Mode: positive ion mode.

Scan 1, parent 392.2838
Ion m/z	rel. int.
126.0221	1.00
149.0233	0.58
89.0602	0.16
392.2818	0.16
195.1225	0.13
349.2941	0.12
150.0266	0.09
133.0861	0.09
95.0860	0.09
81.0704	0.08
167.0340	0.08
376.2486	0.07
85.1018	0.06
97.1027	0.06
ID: Tentatively Tau-C18:0, CCCCCCCCCCCCCCCCCC(=O)NCCS(=O)(=O)O or a related isomer (C20H41NO4S, [M+H]+). tR 6.2 min.
Assigned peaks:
m/z 392.2818 C20H42NO4S+ precursor
m/z 126.0221 C2H8NO3S+
m/z 95.0860 C7H11+
m/z 85.1018 C6H13+
m/z 81.0704 C6H9+
Structure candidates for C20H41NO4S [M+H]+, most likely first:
0.20 Tau-C18:0, CCCCCCCCCCCCCCCCCC(=O)NCCS(=O)(=O)O
0.80 none of these

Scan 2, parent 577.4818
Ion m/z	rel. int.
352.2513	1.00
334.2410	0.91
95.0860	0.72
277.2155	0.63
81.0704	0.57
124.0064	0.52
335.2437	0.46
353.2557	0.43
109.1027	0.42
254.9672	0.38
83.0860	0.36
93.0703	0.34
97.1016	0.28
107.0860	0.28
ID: Best ion formula, uncertain: C36H65O5+. Much of the strong signal is not assigned to this ion. tR 6.2 min.

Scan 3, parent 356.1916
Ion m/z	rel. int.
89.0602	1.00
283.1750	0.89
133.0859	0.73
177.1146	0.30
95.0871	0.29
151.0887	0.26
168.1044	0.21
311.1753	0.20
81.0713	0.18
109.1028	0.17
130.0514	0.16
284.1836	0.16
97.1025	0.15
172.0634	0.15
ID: Best ion formula, uncertain: C14H30NO9+. The call may need more than this one scan. tR 6.2 min.
Assigned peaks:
m/z 283.1750 C12H27O7+
m/z 177.1146 C11H15NO+•
m/z 89.0602 C4H9O2+

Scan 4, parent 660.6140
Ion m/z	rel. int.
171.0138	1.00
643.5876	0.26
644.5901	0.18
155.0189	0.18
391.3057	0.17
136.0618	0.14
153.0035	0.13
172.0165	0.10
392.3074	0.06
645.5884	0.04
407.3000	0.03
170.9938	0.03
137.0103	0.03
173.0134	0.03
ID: Neutral losses: NH3 to 643.5876. Fragments with one fitting formula: 136.0618 C5H6N5+. No formula scored well. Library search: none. tR 6.2 min.

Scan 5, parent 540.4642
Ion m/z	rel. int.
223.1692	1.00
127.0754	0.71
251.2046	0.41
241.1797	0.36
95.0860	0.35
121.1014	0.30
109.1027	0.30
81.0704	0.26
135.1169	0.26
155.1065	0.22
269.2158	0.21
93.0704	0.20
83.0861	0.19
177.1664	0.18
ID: Fragments with one fitting formula: 135.1169 C10H15+, 127.0754 C7H11O2+, 95.0860 C7H11+, 93.0704 C7H9+, 83.0861 C6H11+, 81.0704 C6H9+. No formula scored well. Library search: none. tR 6.2 min.

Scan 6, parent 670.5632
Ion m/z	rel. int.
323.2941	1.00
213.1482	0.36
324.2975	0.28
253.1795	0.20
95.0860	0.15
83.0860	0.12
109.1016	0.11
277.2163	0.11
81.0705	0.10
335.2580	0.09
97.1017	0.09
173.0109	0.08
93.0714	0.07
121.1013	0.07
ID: Likely formula C39H72O7 ([M+NH4]+, ion C39H76NO7+). tR 6.2 min.
Assigned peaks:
m/z 335.2580 C21H35O3+
m/z 323.2941 C21H39O2+
m/z 277.2163 C18H29O2+
m/z 253.1795 C15H25O3+
m/z 213.1482 C12H21O3+
m/z 109.1016 C8H13+
m/z 97.1017 C7H13+
m/z 95.0860 C7H11+
m/z 83.0860 C6H11+
m/z 81.0705 C6H9+

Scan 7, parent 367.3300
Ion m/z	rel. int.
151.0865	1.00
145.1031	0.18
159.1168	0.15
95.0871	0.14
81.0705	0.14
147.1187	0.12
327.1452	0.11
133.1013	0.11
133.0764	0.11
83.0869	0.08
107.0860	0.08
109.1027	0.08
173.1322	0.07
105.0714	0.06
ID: Fragments with one fitting formula: 159.1168 C12H15+, 151.0865 C8H11N2O+, 133.0764 C8H9N2+, 107.0860 C8H11+, 81.0705 C6H9+. No formula scored well. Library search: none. tR 6.2 min.

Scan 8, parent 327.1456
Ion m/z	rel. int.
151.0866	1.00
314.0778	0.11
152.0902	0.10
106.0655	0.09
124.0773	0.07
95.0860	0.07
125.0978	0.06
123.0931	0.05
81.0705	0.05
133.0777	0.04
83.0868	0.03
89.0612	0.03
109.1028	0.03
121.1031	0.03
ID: Fragments with one fitting formula: 151.0866 C8H11N2O+, 106.0655 C7H8N+, 95.0860 C7H11+, 81.0705 C6H9+. Formula candidates: C17H19N4O3+ (score 0.17, explains 46%). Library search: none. tR 6.2 min.

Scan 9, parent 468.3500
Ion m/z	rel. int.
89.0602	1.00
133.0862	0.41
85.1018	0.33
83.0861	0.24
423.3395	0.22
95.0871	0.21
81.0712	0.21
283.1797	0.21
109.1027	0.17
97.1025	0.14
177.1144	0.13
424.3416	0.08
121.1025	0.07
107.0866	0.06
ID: Fragments with one fitting formula: 89.0602 C4H9O2+, 85.1018 C6H13+, 83.0861 C6H11+. Commonly read as 89.0602 (polyethylene glycol unit), though other structures fit. No formula scored well. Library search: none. tR 6.3 min.

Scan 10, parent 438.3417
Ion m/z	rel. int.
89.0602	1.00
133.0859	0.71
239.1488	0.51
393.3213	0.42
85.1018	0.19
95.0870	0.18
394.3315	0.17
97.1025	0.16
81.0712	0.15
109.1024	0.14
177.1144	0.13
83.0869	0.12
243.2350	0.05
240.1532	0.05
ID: Best ion formula, uncertain: C22H48NO7+. The call may need more than this one scan. tR 6.3 min.
Assigned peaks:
m/z 393.3213 C21H45O6+
m/z 239.1488 C10H23O6+
m/z 177.1144 C11H15NO+•
m/z 89.0602 C4H9O2+
m/z 85.1018 C6H13+

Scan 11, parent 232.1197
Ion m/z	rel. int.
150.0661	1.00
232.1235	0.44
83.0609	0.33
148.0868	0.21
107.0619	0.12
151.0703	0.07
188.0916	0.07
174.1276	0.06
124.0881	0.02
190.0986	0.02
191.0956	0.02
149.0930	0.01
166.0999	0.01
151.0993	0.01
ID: Likely formula C11H13N5O ([M+H]+, ion C11H14N5O+). A better scan would help confirm this. tR 6.3 min.
Assigned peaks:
m/z 150.0661 C7H8N3O+
m/z 148.0868 C8H10N3+
m/z 83.0609 C4H7N2+

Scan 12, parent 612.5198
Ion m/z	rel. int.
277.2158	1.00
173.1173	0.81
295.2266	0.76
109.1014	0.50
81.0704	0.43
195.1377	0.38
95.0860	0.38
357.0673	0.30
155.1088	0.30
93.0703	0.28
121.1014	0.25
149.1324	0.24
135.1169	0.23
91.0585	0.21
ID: Best ion formula, uncertain: C36H70NO6+. tR 6.3 min.
Assigned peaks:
m/z 295.2266 C18H31O3+
m/z 277.2158 C18H29O2+
m/z 195.1377 C12H19O2+
m/z 173.1173 C9H17O3+
m/z 149.1324 C11H17+
m/z 135.1169 C10H15+
m/z 109.1014 C8H13+
m/z 95.0860 C7H11+
m/z 93.0703 C7H9+
m/z 81.0704 C6H9+

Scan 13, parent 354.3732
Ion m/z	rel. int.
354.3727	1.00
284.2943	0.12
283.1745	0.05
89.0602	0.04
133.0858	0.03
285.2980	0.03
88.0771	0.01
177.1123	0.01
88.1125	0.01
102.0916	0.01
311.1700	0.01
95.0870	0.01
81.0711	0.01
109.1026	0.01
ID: [M+H]+ of C23H47NO; probably amylamine-C18:0, CCCCCCCCCCCCCCCCCC(=O)NCCCCC or a near isomer. tR 6.3 min.

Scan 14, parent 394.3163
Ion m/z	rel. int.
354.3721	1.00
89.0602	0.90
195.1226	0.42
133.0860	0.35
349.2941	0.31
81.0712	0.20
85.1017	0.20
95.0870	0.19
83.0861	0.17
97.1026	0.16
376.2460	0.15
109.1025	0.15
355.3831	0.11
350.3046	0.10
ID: Likely formula C20H40O6 ([M+NH4]+, ion C20H44NO6+). A better scan would help confirm this. tR 6.3 min.
Assigned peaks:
m/z 349.2941 C19H41O5+
m/z 195.1226 C8H19O5+
m/z 89.0602 C4H9O2+
m/z 85.1017 C6H13+
m/z 83.0861 C6H11+
Structure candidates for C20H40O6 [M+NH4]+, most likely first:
0.10 CCCCCCCCCCCOCCOCCOCCOCCOC=O (in silico)
0.90 none of these

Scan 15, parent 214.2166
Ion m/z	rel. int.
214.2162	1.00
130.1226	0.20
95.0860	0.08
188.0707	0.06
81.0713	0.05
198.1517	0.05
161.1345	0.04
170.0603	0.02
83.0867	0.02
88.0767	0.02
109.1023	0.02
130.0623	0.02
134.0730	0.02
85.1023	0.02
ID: Likely formula C13H27NO ([M+H]+, ion C13H28NO+). tR 6.3 min.
Assigned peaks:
m/z 214.2162 C13H28NO+ precursor
m/z 130.1226 C7H16NO+
m/z 109.1023 C8H13+
m/z 95.0860 C7H11+
m/z 88.0767 C4H10NO+
m/z 85.1023 C6H13+

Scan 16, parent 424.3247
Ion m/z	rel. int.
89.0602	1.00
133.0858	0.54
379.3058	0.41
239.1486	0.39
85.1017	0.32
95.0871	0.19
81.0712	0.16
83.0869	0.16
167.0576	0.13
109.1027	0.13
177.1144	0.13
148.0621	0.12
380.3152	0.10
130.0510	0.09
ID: Fragments with one fitting formula: 148.0621 C6H6N5+, 89.0602 C4H9O2+, 85.1017 C6H13+. Commonly read as 89.0602 (polyethylene glycol unit), though other structures fit. No formula scored well. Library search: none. tR 6.3 min.

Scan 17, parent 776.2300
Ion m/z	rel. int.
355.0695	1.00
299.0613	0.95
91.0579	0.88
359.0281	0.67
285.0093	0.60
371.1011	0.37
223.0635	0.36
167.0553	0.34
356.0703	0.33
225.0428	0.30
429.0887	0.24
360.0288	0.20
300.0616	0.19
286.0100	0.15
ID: Likely siloxane background ion. tR 6.3 min.

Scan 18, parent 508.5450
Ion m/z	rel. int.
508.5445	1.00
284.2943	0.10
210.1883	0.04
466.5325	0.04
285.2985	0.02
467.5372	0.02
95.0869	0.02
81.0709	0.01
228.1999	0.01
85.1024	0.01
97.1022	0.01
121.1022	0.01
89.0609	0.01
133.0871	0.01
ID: The ion is C34H70NO+. tR 6.3 min.

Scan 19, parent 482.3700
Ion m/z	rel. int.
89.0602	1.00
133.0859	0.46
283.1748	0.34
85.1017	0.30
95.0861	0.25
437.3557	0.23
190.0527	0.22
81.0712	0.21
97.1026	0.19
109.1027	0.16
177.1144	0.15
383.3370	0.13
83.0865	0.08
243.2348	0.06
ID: Likely formula C24H48O8 ([M+NH4]+, ion C24H52NO8+). tR 6.4 min.
Assigned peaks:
m/z 283.1748 C12H27O7+
m/z 177.1144 C11H15NO+•
m/z 95.0861 C7H11+
m/z 89.0602 C4H9O2+
m/z 85.1017 C6H13+
m/z 83.0865 C6H11+

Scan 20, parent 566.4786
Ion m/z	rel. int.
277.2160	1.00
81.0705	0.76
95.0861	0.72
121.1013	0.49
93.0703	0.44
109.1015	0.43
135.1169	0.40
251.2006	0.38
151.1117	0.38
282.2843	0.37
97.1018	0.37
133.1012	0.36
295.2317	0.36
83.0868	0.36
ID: Best ion formula, uncertain: C34H64NO5+. tR 6.4 min.
Assigned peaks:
m/z 277.2160 C18H29O2+
m/z 251.2006 C16H27O2+
m/z 151.1117 C10H15O+
m/z 135.1169 C10H15+
m/z 109.1015 C8H13+
m/z 97.1018 C7H13+
m/z 95.0861 C7H11+
m/z 93.0703 C7H9+
m/z 81.0705 C6H9+

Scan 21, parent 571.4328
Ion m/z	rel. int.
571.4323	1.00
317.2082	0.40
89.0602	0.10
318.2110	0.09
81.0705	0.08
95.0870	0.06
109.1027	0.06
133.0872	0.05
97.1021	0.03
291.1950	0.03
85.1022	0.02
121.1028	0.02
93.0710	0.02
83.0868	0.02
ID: Best ion formula, uncertain: C34H60NaO5+. tR 6.4 min.
Assigned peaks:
m/z 571.4323 C34H60NaO5+ precursor
m/z 317.2082 C18H30NaO3+
m/z 291.1950 C18H27O3+
m/z 97.1021 C7H13+
m/z 93.0710 C7H9+
m/z 85.1022 C6H13+
m/z 81.0705 C6H9+

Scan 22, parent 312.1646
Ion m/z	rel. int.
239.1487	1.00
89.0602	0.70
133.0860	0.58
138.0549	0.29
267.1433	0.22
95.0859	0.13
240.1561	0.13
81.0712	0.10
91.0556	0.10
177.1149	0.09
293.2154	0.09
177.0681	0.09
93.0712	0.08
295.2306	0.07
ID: Neutral losses: CH3NO to 267.1433. Formula candidates: C12H26NO8+ (score 0.61, explains 54%). Top candidate: [M+NH4]+ of C12H22O8. Under C12H26NO8+: fragment formulas: 267.1433 C11H23O7+, 239.1487 C10H23O6+, 95.0859 C7H11+, 89.0602 C4H9O2+. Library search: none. tR 6.4 min.

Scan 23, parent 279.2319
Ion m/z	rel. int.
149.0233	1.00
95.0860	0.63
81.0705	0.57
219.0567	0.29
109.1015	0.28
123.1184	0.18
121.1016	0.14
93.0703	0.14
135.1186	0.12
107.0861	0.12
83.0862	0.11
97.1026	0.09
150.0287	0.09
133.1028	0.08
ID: The ion is C18H31O2+. A better scan would help confirm this. tR 6.4 min.
Assigned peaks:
m/z 109.1015 C8H13+
m/z 107.0861 C8H11+
m/z 95.0860 C7H11+
m/z 93.0703 C7H9+
m/z 83.0862 C6H11+
m/z 81.0705 C6H9+

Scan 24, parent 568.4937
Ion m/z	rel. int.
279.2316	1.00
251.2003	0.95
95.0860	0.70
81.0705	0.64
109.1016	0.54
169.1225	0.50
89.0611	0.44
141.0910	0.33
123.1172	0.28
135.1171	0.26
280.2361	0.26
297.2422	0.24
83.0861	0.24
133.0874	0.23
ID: Best ion formula, uncertain: C34H66NO5+. tR 6.5 min.
Assigned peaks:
m/z 297.2422 C18H33O3+
m/z 279.2316 C18H31O2+
m/z 251.2003 C16H27O2+
m/z 169.1225 C10H17O2+
m/z 141.0910 C8H13O2+
m/z 135.1171 C10H15+
m/z 123.1172 C9H15+
m/z 109.1016 C8H13+
m/z 95.0860 C7H11+
m/z 83.0861 C6H11+
m/z 81.0705 C6H9+

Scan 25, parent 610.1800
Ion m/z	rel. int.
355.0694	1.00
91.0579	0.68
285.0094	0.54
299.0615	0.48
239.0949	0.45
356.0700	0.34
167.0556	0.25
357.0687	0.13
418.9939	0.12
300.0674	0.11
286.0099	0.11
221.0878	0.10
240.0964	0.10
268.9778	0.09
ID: Likely siloxane background ion. tR 6.5 min.

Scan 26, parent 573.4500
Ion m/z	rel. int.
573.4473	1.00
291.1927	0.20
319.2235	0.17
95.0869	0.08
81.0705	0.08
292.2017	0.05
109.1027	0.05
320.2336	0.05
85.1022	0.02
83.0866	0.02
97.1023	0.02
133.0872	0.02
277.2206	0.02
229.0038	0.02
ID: Fragments with one fitting formula: 81.0705 C6H9+. No formula scored well. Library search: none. tR 6.5 min.

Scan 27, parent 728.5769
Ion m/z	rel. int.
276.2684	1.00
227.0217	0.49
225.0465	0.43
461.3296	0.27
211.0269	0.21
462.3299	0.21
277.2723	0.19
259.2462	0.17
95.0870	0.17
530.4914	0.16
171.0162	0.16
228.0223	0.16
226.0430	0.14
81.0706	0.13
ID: Fragments with one fitting formula: 81.0706 C6H9+. No formula scored well. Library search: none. tR 6.5 min.

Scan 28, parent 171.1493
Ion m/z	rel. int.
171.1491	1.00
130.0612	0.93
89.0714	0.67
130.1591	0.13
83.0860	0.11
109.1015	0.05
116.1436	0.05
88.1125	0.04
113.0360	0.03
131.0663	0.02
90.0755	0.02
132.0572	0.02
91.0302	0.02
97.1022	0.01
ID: Best ion formula, uncertain: C9H19N2O+. tR 6.5 min.

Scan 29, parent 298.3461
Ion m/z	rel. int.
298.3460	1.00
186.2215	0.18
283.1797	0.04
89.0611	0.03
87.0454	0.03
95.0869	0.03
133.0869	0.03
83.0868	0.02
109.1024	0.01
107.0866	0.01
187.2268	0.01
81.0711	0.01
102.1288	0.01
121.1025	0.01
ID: Best ion formula, uncertain: C20H44N+. tR 6.5 min.
Assigned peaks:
m/z 298.3460 C20H44N+ precursor
m/z 186.2215 C12H28N+
m/z 102.1288 C6H16N+

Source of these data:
Species named by the depositors: Homo sapiens
MS platform: Q Exactive
Preparation in this study: Soil swab extracts analysed by LC-MS/MS on a Q Exactive; injection blanks and an extraction blank included.
This injection: health: post rupture; treatment: corpse decomposition; material: soil beneath corpse left hip; setting: pine forest; time: 14 days since placement
Data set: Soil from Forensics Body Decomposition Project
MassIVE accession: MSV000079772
